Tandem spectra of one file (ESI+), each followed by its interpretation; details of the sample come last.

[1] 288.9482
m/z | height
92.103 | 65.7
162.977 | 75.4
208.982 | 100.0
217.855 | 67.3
Tentative composition C3H8NaO10P2+. Observed at 0.1 min. CE 30.
Candidates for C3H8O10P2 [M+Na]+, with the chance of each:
2,3-Bisphosphoglyceric acid, O=C(O)C(COP(=O)(O)O)OP(=O)(O)O, p=30%
1,3-Bisphosphoglyceric acid, O=C(OP(=O)(O)O)C(O)COP(=O)(O)O, p=4%
none of these, p=66%
Peak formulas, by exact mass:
m/z 208.982 C3H7NaO7P+ (HPO3 lost)
m/z 162.977 C2H5NaO5P+ (CH3O5P lost)

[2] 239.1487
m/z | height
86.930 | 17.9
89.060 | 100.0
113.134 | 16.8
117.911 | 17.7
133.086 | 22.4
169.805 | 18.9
Likely pentaethylene glycol, OCCOCCOCCOCCOCCO (C10H22O6, [M+H]+). Class: Organooxygen compounds. The spectrum may be mixed. Observed at 0.1 min. CE 30.
Candidates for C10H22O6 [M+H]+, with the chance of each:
pentaethylene glycol, OCCOCCOCCOCCOCCO, p=70%
none of these, p=30%
Peak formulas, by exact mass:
m/z 133.086 C6H13O3+ from *CCOCCOCCO
m/z 89.060 C4H9O2+ from *CCOCCO

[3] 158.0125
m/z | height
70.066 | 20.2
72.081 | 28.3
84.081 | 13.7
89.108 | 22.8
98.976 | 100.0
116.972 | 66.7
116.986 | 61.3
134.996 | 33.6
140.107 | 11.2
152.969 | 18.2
Reads as inorganic or metal-containing ion. A better scan would help confirm this. The spectrum may be mixed. Observed at 0.1 min. CE 30.

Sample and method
Sample origin: Homo sapiens
MS platform: Thermo Q Exactive Orbitrap
Study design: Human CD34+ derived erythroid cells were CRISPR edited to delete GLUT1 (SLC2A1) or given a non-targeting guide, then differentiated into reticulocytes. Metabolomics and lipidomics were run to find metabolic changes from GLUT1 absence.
Method: lipidomics, positive mode
Extract: MeOH:MeCN:H2O (5:3:2)
Material: cultured CD34+-derived reticulocytes
Project: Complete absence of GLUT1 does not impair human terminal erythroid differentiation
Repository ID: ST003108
